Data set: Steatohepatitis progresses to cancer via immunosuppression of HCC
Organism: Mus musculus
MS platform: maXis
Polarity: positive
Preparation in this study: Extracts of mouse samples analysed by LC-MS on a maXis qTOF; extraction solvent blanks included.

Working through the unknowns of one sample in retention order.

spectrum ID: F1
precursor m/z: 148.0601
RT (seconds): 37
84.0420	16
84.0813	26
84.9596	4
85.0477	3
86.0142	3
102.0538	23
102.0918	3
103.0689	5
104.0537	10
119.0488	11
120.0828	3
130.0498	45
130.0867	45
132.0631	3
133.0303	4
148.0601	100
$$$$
Losses from the precursor: H2O to 130.0498, CH2O2 to 102.0538. Ion formula C5H10NO4+; adduct and structure open. This scan alone may not settle the call.

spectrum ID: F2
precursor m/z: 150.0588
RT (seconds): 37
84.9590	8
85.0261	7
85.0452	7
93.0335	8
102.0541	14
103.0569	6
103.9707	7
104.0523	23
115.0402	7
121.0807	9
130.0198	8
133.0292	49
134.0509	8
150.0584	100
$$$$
Losses from the precursor: CH2O2 to 104.0523, CH4S to 102.0541. Likely formula C5H11NO2S ([M+H]+, ion C5H12NO2S+).

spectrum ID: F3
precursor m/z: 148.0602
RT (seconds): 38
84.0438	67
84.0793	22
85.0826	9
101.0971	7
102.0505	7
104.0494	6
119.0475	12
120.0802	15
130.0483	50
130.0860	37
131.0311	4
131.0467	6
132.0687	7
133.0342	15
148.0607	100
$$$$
Losses from the precursor: H2O to 130.0483, CH2O2 + H2O to 84.0438. Best ion formula, uncertain: C5H10NO4+. This scan alone may not settle the call.

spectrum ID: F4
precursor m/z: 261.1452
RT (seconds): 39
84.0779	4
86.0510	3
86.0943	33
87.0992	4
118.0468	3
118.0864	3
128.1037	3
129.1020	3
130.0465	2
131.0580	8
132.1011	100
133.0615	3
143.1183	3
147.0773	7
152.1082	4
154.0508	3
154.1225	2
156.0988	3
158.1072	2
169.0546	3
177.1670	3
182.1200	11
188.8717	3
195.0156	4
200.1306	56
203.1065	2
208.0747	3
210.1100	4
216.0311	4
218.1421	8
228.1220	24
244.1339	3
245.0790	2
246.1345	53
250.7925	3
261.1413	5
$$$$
Losses from the precursor: C5H7NO3 to 132.1011. Ion formula C11H21N2O5+; adduct and structure open. This scan alone may not settle the call.

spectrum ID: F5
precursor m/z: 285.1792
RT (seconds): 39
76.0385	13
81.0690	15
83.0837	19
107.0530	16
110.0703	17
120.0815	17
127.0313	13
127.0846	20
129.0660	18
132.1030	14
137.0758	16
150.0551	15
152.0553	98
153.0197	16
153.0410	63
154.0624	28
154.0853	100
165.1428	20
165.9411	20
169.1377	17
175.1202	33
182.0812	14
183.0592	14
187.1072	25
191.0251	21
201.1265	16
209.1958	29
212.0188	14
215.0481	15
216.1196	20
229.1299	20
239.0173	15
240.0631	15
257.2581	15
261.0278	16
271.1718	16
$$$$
Best ion formula, uncertain: C12H26N2NaO4+.

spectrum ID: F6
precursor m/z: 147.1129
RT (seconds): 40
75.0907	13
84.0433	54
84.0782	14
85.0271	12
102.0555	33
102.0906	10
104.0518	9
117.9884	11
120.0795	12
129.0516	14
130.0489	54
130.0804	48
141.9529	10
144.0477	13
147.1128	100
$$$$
Losses from the precursor: CH3NO to 102.0906, C2H7N to 102.0555. Ion formula C6H15N2O2+; adduct and structure open.

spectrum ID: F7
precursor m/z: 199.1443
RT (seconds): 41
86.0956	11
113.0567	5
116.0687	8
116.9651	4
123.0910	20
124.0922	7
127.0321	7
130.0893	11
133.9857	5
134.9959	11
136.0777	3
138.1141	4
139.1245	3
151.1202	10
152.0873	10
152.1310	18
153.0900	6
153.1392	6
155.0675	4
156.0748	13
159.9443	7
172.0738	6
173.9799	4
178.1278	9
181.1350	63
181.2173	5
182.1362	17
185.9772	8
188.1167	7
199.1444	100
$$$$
Likely formula C10H18N2O2 ([M+H]+, ion C10H19N2O2+).

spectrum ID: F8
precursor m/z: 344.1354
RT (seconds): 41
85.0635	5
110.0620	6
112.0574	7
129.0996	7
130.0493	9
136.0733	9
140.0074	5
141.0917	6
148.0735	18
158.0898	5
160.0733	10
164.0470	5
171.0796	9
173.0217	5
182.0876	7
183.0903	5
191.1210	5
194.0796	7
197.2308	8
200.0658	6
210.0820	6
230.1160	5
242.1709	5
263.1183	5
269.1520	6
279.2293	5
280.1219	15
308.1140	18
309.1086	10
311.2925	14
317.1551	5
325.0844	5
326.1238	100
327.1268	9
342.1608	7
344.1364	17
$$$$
Losses from the precursor: H2O to 326.1238, 2 H2O to 308.1140. Ion formula C15H22NO8+; adduct and structure open. This scan alone may not settle the call.

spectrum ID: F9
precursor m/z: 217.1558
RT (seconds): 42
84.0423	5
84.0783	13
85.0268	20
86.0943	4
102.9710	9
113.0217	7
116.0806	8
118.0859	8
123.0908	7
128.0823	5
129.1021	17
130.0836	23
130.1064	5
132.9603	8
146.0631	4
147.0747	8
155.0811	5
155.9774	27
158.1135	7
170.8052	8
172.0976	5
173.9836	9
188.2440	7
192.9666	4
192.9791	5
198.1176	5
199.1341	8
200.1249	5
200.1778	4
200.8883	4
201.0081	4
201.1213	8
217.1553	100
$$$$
Losses from the precursor: C2H7N to 172.0976. Best ion formula, uncertain: C10H21N2O3+. This scan alone may not settle the call.

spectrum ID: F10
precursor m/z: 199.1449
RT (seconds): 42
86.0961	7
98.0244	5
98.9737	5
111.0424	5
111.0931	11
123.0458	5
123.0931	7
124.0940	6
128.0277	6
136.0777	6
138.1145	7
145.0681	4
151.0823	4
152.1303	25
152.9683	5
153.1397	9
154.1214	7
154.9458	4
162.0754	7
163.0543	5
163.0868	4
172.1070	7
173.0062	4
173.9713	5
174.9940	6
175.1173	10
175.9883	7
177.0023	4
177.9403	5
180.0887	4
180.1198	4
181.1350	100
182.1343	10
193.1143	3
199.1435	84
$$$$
Best ion formula, uncertain: C10H19N2O2+. This scan alone may not settle the call.

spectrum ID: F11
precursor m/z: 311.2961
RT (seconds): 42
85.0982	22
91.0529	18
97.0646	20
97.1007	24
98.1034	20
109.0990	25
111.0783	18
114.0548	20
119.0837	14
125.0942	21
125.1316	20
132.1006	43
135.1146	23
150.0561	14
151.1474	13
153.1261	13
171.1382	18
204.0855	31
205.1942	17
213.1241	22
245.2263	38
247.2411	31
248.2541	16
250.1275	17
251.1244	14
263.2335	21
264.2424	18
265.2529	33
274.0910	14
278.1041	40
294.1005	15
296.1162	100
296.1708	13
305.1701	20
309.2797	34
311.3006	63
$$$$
Losses from the precursor: C2H6O to 265.2529. Fragments with one fitting formula: 97.1007 C7H13+.

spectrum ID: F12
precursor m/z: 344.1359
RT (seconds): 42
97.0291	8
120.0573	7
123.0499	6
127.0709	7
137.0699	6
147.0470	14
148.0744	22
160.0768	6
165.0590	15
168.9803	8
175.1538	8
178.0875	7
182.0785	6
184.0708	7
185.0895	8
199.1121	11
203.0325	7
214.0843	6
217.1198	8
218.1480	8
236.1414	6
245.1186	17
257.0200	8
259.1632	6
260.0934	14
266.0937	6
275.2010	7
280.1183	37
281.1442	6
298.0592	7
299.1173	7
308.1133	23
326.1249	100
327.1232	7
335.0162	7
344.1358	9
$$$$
Losses from the precursor: H2O to 326.1249, 2 H2O to 308.1133, CH2O2 + H2O to 280.1183. Likely formula C15H21NO8 ([M+H]+, ion C15H22NO8+). This scan alone may not settle the call.
Chance of each structure for C15H21NO8 [M+H]+: N-(1-deoxy-fructopyranos-1-yl)-tyrosine betaine, O=C(O)C(Cc1ccc(O)cc1)NCC1(O)OCC(O)C(O)C1O, p=23%; N-Fructosyl tyrosine, O=C(O)C(Cc1ccc(O)cc1)NCC1(O)OC(CO)C(O)C1O, p=15%; something else, p=62%

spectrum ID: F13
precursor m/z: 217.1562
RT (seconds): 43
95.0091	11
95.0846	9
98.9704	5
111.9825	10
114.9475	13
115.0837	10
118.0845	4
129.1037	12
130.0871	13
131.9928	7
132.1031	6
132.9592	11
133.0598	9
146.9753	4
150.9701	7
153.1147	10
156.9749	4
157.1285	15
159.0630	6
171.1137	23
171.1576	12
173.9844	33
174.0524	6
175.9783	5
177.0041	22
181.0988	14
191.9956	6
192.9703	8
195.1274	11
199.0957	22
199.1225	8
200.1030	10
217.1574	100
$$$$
Losses from the precursor: C2H6O to 171.1137. Fragments with one fitting formula: 130.0871 C6H12NO2+.

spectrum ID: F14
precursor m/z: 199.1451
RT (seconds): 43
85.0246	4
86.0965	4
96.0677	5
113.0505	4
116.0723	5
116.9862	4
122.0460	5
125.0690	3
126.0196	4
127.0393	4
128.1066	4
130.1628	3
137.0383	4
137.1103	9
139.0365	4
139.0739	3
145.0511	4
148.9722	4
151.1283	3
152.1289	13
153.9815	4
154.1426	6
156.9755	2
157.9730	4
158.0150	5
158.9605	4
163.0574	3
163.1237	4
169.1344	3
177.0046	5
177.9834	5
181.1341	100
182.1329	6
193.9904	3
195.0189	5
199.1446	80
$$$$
Losses from the precursor: H2O to 181.1341. Best ion formula, uncertain: C10H19N2O2+.

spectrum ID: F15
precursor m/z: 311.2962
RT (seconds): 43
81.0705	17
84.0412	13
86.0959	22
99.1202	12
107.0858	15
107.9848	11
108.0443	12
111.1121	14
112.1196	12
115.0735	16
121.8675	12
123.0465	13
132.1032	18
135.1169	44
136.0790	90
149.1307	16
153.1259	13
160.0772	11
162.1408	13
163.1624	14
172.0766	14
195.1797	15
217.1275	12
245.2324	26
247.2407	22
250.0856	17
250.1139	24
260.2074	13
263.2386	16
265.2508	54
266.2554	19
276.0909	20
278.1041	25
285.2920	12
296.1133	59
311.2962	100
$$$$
Fragments with one fitting formula: 107.0858 C8H11+, 86.0959 C5H12N+, 81.0705 C6H9+.

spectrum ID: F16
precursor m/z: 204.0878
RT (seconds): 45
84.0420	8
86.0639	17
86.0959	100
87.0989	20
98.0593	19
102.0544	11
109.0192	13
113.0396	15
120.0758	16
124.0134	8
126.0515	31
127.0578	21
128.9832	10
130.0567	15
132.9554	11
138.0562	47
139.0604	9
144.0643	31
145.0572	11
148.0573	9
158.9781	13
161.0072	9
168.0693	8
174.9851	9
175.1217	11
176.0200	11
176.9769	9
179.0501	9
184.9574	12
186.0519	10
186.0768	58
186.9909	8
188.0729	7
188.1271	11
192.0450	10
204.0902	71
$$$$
Losses from the precursor: H2O to 186.0768. Fragments with one fitting formula: 102.0544 C4H8NO2+, 86.0959 C5H12N+.
